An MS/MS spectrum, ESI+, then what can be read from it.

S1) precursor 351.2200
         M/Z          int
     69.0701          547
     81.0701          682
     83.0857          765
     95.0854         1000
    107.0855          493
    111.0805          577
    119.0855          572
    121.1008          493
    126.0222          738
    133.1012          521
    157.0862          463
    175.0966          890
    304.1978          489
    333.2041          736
By mass alone: 119.0855 C9H11+, 107.0855 C8H11+, 95.0854 C7H11+, 83.0857 C6H11+, 81.0701 C6H9+, 69.0701 C5H9+. No formula scored well. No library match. It comes off at 3.9 min.

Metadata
Organism or sample type: Mus musculus
MS platform: Q Exactive
Study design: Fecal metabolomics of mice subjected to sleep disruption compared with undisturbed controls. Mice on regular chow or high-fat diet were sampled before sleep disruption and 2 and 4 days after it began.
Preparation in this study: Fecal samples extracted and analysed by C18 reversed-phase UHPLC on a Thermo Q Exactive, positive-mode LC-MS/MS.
Treatment: sleep disruption
Material: feces
Latitude and longitude as deposited: 42.06 N, 87.67 W
Strain: C57BL/6N
Time: before sleep disruption
Method: C18 RP UHPLC, Q Exactive, positive mode
Medium: regular chow diet
Title: ONR MouseStudy
